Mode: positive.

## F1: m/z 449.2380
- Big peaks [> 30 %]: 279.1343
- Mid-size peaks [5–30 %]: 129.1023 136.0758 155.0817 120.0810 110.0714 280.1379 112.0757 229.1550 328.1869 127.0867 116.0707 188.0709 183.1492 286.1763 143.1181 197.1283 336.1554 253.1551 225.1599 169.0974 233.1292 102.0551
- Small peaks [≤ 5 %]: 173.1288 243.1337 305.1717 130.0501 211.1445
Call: Best ion formula, uncertain: C22H33N4O6+. Another ion of the same compound would help confirm this. RT = 130 s.
Fragment ions: 102.0551 = C4H8NO2+; 110.0714 = C5H8N3+; 112.0757 = C6H10NO+; 116.0707 = C5H10NO2+; 127.0867 = C6H11N2O+; 130.0501 = C5H8NO3+; 136.0758 = C8H10NO+; 143.1181 = C7H15N2O+; 155.0817 = C7H11N2O2+; 169.0974 = C8H13N2O2+; 173.1288 = C8H17N2O2+; 183.1492 = C10H19N2O+; 188.0709 = C11H10NO2+; 197.1283 = C10H17N2O2+; 211.1445 = C11H19N2O2+; 225.1599 = C12H21N2O2+; 229.1550 = C11H21N2O3+; 233.1292 = C13H17N2O2+; 243.1337 = C11H19N2O4+; 253.1551 = C13H21N2O3+ loss of C9H12N2O3; 279.1343 = C14H19N2O4+ loss of C8H14N2O2; 286.1763 = C13H24N3O4+ loss of C9H9NO2; 305.1717 = C13H25N2O6+ loss of C9H8N2; 328.1869 = C15H26N3O5+ loss of C7H7NO; 336.1554 = C16H22N3O5+ loss of C6H11NO

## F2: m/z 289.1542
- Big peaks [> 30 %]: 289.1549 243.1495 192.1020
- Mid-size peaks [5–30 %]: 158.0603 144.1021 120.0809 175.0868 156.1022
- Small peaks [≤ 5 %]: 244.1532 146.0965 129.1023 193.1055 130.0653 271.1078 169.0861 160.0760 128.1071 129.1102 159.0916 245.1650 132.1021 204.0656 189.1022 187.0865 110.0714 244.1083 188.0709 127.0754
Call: Likely formula C16H20N2O3 ([M+H]+, ion C16H21N2O3+). RT = 155 s.
Fragment ions: 128.1071 = C7H14NO+ loss of C9H7NO2; 130.0653 = C9H8N+ loss of C7H13NO3; 132.1021 = C6H14NO2+ loss of C10H7NO; 144.1021 = C7H14NO2+ loss of C9H7NO; 146.0965 = C10H12N+ loss of C6H9NO3; 156.1022 = C8H14NO2+ loss of C8H7NO; 158.0603 = C10H8NO+ loss of C6H13NO2; 159.0916 = C10H11N2+ loss of C6H10O3; 160.0760 = C10H10NO+ loss of C6H11NO2; 169.0861 = C9H13O3+ loss of C7H8N2; 175.0868 = C10H11N2O+ loss of C6H10O2; 192.1020 = C11H14NO2+ loss of C5H7NO; 204.0656 = C11H10NO3+ loss of C5H11N; 243.1495 = C15H19N2O+ loss of CH2O2; 245.1650 = C15H21N2O+ loss of CO2; 289.1549 = C16H21N2O3+ precursor

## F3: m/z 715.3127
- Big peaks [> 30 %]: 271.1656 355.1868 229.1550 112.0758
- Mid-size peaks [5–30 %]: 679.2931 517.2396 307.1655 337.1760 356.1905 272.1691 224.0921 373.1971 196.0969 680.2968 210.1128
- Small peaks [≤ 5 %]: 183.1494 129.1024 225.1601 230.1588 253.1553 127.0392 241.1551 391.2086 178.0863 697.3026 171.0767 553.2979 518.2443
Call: Losses from the precursor: 2 H2O to 679.2931. By mass alone: 112.0758 C6H10NO+. RT = 147 s

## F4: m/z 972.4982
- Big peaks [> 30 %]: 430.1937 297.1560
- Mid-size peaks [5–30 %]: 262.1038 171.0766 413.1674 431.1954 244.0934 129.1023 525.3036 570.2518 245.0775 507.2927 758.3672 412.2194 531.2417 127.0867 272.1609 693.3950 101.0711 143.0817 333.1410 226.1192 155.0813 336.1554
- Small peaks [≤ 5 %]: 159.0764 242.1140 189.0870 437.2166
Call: By mass alone: 171.0766 C7H11N2O3+, 143.0817 C6H11N2O2+, 127.0867 C6H11N2O+, 101.0711 C4H9N2O+. RT = 151 s

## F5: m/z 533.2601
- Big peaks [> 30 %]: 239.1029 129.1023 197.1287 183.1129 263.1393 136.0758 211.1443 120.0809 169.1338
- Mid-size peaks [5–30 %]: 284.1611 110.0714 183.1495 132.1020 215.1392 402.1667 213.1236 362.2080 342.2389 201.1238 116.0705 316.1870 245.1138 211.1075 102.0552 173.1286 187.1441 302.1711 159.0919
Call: Likely formula C26H36N4O8 ([M+H]+, ion C26H37N4O8+). RT = 164 s.
Fragment ions: 102.0552 = C4H8NO2+; 110.0714 = C5H8N3+; 116.0705 = C5H10NO2+; 132.1020 = C6H14NO2+; 136.0758 = C8H10NO+; 159.0919 = C10H11N2+; 169.1338 = C9H17N2O+; 173.1286 = C8H17N2O2+; 183.1129 = C9H15N2O2+; 183.1495 = C10H19N2O+; 187.1441 = C9H19N2O2+; 197.1287 = C10H17N2O2+; 201.1238 = C9H17N2O3+; 211.1075 = C10H15N2O3+; 211.1443 = C11H19N2O2+; 213.1236 = C10H17N2O3+; 215.1392 = C10H19N2O3+; 239.1029 = C11H15N2O4+; 245.1138 = C10H17N2O5+; 263.1393 = C14H19N2O3+; 284.1611 = C13H22N3O4+; 302.1711 = C13H24N3O5+; 316.1870 = C14H26N3O5+; 342.2389 = C17H32N3O4+ loss of C9H5NO4; 362.2080 = C19H28N3O4+ loss of C7H9NO4; 402.1667 = C20H24N3O6+ loss of C6H13NO2

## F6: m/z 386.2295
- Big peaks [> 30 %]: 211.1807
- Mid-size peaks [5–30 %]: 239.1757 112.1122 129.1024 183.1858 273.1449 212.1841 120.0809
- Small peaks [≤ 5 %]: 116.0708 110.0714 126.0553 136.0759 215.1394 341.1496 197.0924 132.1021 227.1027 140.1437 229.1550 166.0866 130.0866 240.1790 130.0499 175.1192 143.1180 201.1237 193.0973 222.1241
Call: By mass alone: 112.1122 C7H14N+. Ranked ion formulas (unconfirmed): C18H32N3O6+ (score 0.10, explains 92%). RT = 157 s

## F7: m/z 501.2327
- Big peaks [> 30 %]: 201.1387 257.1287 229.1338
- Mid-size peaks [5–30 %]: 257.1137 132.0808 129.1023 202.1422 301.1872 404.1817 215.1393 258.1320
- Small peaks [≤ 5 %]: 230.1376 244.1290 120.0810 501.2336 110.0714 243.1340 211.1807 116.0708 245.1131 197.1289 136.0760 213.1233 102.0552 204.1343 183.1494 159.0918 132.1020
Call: Likely formula C23H34N4O7 ([M+Na]+, ion C23H34N4NaO7+). Another ion of the same compound would help confirm this. RT = 156 s.
Fragment ions: 132.0808 = C9H10N+; 201.1387 = C13H17N2+; 215.1393 = C10H19N2O3+; 229.1338 = C14H17N2O+; 257.1137 = C11H17N2O5+; 257.1287 = C15H17N2O2+; 301.1872 = C13H25N4O4+; 404.1817 = C20H26N3O6+ loss of C3H8NNaO; 501.2336 = C23H34N4NaO7+ precursor

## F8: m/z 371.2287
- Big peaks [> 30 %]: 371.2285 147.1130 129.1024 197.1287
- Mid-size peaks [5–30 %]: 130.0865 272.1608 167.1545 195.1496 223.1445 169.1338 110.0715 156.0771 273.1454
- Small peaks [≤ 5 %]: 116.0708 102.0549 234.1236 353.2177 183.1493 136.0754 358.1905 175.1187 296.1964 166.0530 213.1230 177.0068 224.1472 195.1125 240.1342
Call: Likely formula C17H30N4O5 ([M+H]+, ion C17H31N4O5+). This scan alone may not settle the call. RT = 48 s.
Fragment ions: 102.0549 = C4H8NO2+; 110.0715 = C5H8N3+; 116.0708 = C5H10NO2+; 130.0865 = C6H12NO2+; 136.0754 = C8H10NO+; 147.1130 = C6H15N2O2+; 156.0771 = C6H10N3O2+; 167.1545 = C10H19N2+; 169.1338 = C9H17N2O+; 175.1187 = C6H15N4O2+ loss of C11H16O3; 183.1493 = C10H19N2O+ loss of C7H12N2O4; 195.1125 = C10H15N2O2+ loss of C7H16N2O3; 195.1496 = C11H19N2O+ loss of C6H12N2O4; 197.1287 = C10H17N2O2+ loss of C7H14N2O3; 213.1230 = C10H17N2O3+ loss of C7H14N2O2; 223.1445 = C12H19N2O2+ loss of C5H12N2O3; 240.1342 = C11H18N3O3+ loss of C6H13NO2; 272.1608 = C12H22N3O4+ loss of C5H9NO; 273.1454 = C12H21N2O5+ loss of C5H10N2; 296.1964 = C15H26N3O3+ loss of C2H5NO2; 353.2177 = C17H29N4O4+ loss of H2O; 371.2285 = C17H31N4O5+ precursor

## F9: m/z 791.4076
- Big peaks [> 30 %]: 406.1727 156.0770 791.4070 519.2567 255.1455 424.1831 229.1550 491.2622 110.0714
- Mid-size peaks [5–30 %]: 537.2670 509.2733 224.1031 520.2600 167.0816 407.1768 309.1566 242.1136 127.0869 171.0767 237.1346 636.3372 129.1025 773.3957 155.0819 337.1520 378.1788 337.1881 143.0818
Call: By mass alone: 171.0767 C7H11N2O3+, 167.0816 C8H11N2O2+, 156.0770 C6H10N3O2+, 155.0819 C7H11N2O2+, 143.0818 C6H11N2O2+, 127.0869 C6H11N2O+, 110.0714 C5H8N3+. Possible markers: 110.0714 (histidine immonium). RT = 137 s

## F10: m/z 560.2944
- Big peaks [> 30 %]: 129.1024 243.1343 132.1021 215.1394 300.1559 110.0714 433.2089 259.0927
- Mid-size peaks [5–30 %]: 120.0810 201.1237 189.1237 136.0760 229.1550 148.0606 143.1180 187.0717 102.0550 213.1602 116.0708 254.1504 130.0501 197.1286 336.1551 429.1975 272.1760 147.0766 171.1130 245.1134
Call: Likely formula C24H41N5O10 ([M+H]+, ion C24H42N5O10+). RT = 137 s.
Fragment ions: 102.0550 = C4H8NO2+; 110.0714 = C5H8N3+; 116.0708 = C5H10NO2+; 130.0501 = C5H8NO3+; 132.1021 = C6H14NO2+; 136.0760 = C8H10NO+; 143.1180 = C7H15N2O+; 147.0766 = C5H11N2O3+; 148.0606 = C5H10NO4+; 171.1130 = C8H15N2O2+; 187.0717 = C7H11N2O4+; 189.1237 = C8H17N2O3+; 197.1286 = C10H17N2O2+; 201.1237 = C9H17N2O3+; 213.1602 = C11H21N2O2+; 215.1394 = C10H19N2O3+; 229.1550 = C11H21N2O3+; 243.1343 = C11H19N2O4+; 245.1134 = C10H17N2O5+; 254.1504 = C12H20N3O3+; 259.0927 = C10H15N2O6+; 272.1760 = C16H22N3O+; 300.1559 = C13H22N3O5+; 336.1551 = C16H22N3O5+; 429.1975 = C18H29N4O8+ loss of C6H13NO2

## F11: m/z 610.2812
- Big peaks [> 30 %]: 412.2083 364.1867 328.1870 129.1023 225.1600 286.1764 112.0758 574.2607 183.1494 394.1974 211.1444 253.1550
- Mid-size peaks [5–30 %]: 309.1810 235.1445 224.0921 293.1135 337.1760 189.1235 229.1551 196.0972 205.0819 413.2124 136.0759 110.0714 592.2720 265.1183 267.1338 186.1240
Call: Losses from the precursor: H2O to 592.2720, 2 H2O to 574.2607, C12H20O10 to 286.1764. By mass alone: 136.0759 C8H10NO+, 112.0758 C6H10NO+, 110.0714 C5H8N3+. RT = 136 s

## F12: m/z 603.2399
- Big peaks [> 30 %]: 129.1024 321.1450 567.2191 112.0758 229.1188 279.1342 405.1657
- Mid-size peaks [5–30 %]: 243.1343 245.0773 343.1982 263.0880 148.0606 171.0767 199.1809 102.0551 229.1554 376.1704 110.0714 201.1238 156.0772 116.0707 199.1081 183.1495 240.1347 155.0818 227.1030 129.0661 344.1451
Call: Losses from the precursor: 2 H2O to 567.2191, C12H20O10 to 279.1342. By mass alone: 171.0767 C7H11N2O3+, 156.0772 C6H10N3O2+, 155.0818 C7H11N2O2+, 148.0606 C5H10NO4+, 129.0661 C5H9N2O2+, 116.0707 C5H10NO2+, 112.0758 C6H10NO+, 110.0714 C5H8N3+, 102.0551 C4H8NO2+. Possible markers: 110.0714 (histidine immonium). Ranked ion formulas (unconfirmed): C26H39N2O14+ (score 0.45, explains 92%). RT = 105 s

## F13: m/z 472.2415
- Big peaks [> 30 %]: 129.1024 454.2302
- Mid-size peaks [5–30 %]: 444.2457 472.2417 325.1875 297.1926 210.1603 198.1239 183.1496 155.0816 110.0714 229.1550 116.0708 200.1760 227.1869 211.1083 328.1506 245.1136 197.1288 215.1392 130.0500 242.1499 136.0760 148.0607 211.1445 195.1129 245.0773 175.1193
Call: Best ion formula, uncertain: C20H34N5O8+. This scan alone may not settle the call. RT = 98 s.
Fragment ions: 110.0714 = C5H8N3+; 116.0708 = C5H10NO2+; 130.0500 = C5H8NO3+; 136.0760 = C8H10NO+; 148.0607 = C5H10NO4+; 155.0816 = C7H11N2O2+; 175.1193 = C6H15N4O2+; 183.1496 = C10H19N2O+; 195.1129 = C10H15N2O2+; 197.1288 = C10H17N2O2+; 198.1239 = C9H16N3O2+; 200.1760 = C10H22N3O+; 210.1603 = C11H20N3O+; 211.1083 = C10H15N2O3+; 211.1445 = C11H19N2O2+; 215.1392 = C10H19N2O3+; 227.1869 = C11H23N4O+; 229.1550 = C11H21N2O3+; 242.1499 = C11H20N3O3+; 245.0773 = C9H13N2O6+; 245.1136 = C10H17N2O5+; 297.1926 = C14H25N4O3+ loss of C6H9NO5; 325.1875 = C15H25N4O4+ loss of C5H9NO4; 328.1506 = C14H22N3O6+ loss of C6H12N2O2; 444.2457 = C19H34N5O7+ loss of CO; 454.2302 = C20H32N5O7+ loss of H2O; 472.2417 = C20H34N5O8+ precursor

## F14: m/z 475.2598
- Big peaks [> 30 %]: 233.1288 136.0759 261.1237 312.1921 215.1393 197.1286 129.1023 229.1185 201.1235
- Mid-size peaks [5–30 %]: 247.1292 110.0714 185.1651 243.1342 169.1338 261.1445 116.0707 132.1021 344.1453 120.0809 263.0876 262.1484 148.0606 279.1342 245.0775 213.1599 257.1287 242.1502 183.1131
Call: By mass alone: 169.1338 C9H17N2O+, 148.0606 C5H10NO4+, 136.0759 C8H10NO+, 132.1021 C6H14NO2+, 116.0707 C5H10NO2+, 110.0714 C5H8N3+. Possible markers: 136.0759 (tyrosine immonium), 110.0714 (histidine immonium). RT = 132 s

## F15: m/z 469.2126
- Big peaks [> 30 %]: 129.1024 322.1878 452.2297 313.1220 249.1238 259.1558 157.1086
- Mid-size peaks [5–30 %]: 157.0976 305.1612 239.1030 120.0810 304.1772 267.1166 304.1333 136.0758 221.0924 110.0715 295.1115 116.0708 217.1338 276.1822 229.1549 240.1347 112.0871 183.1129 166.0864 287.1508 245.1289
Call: By mass alone: 157.1086 C6H13N4O+, 157.0976 C7H13N2O2+, 136.0758 C8H10NO+, 116.0708 C5H10NO2+, 112.0871 C5H10N3+, 110.0715 C5H8N3+. Possible markers: 136.0758 (tyrosine immonium). RT = 154 s

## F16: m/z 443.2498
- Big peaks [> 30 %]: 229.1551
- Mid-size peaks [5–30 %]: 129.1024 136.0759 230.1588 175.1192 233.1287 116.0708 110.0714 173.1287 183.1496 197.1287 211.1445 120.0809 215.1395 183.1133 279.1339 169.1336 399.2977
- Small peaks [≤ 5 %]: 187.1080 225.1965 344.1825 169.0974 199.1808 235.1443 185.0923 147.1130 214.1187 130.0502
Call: Likely formula C20H34N4O7 ([M+H]+, ion C20H35N4O7+). This scan alone may not settle the call. RT = 127 s.
Fragment ions: 110.0714 = C5H8N3+; 116.0708 = C5H10NO2+; 136.0759 = C8H10NO+; 169.0974 = C8H13N2O2+; 169.1336 = C9H17N2O+; 173.1287 = C8H17N2O2+; 175.1192 = C6H15N4O2+; 183.1133 = C9H15N2O2+; 183.1496 = C10H19N2O+; 185.0923 = C8H13N2O3+; 187.1080 = C8H15N2O3+; 197.1287 = C10H17N2O2+; 199.1808 = C11H23N2O+; 211.1445 = C11H19N2O2+; 215.1395 = C10H19N2O3+; 225.1965 = C13H25N2O+; 229.1551 = C11H21N2O3+; 233.1287 = C13H17N2O2+; 235.1443 = C13H19N2O2+; 279.1339 = C14H19N2O4+ loss of C6H16N2O3; 344.1825 = C15H26N3O6+ loss of C5H9NO

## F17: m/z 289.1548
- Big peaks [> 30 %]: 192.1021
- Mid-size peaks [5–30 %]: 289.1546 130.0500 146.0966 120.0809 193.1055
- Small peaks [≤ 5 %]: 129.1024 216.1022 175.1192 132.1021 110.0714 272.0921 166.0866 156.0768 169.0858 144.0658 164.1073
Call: Likely formula C16H20N2O3 ([M+H]+, ion C16H21N2O3+). This scan alone may not settle the call. RT = 135 s.
Fragment ions: 130.0500 = C5H8NO3+ loss of C11H13N; 146.0966 = C10H12N+ loss of C6H9NO3; 192.1021 = C11H14NO2+ loss of C5H7NO; 289.1546 = C16H21N2O3+ precursor

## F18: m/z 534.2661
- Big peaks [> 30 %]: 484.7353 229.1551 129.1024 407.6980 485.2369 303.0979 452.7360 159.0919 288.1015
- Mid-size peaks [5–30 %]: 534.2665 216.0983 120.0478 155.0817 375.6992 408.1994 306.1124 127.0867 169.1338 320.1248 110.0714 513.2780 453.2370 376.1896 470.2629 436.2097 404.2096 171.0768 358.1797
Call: Best ion formula, uncertain: C23H40N3O11+. Another ion of the same compound would help confirm this. RT = 101 s.
Fragment ions: 110.0714 = C5H8N3+; 127.0867 = C6H11N2O+; 155.0817 = C7H11N2O2+; 159.0919 = C10H11N2+; 169.1338 = C9H17N2O+; 171.0768 = C7H11N2O3+; 216.0983 = C8H14N3O4+; 229.1551 = C11H21N2O3+; 288.1015 = C19H14NO2+; 376.1896 = C21H28O6+•; 436.2097 = C21H30N3O7+ loss of C2H10O4; 485.2369 = C22H35N3O9+•; 534.2665 = C23H40N3O11+ precursor

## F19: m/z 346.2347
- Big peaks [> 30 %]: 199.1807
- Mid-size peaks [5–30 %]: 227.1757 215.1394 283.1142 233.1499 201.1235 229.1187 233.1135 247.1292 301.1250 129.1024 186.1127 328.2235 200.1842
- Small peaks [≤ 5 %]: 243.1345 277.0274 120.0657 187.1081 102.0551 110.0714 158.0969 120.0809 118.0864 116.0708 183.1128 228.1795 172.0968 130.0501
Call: [M+H]+ of C16H31N3O5; a weak lead is Leu-Thr-Ile, CCC(C)C(NC(=O)C(NC(=O)C(N)CC(C)C)C(C)O)C(=O)O or something close to it. RT = 92 s.
Fragment ions: 186.1127 = C9H16NO3+ loss of C7H16N2O2; 199.1807 = C11H23N2O+ loss of C5H9NO4; 201.1235 = C9H17N2O3+ loss of C7H15NO2; 215.1394 = C10H19N2O3+ loss of C6H13NO2; 227.1757 = C12H23N2O2+ loss of C4H9NO3; 229.1187 = C10H17N2O4+ loss of C6H15NO; 233.1135 = C9H17N2O5+ loss of C7H15N; 233.1499 = C10H21N2O4+ loss of C6H11NO; 243.1345 = C11H19N2O4+ loss of C5H13NO; 247.1292 = C10H19N2O5+ loss of C6H13N; 328.2235 = C16H30N3O4+ loss of H2O

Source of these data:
Species: Mycolicibacterium sp. BK556
Instrument: Q Exactive
Study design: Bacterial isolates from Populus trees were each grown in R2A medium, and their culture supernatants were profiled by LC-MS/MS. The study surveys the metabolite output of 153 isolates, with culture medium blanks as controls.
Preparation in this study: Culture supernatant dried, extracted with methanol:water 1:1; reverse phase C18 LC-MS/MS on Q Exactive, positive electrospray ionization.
Strain: Mycolicibacterium sp. BK556
Material: culture supernatant
Extract: methanol-water (1:1)
Medium: R2A
Method: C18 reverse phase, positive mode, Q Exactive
Data set: Populus trees 153 microbial isolates
Keywords: Populus tree, Plant-microbiome
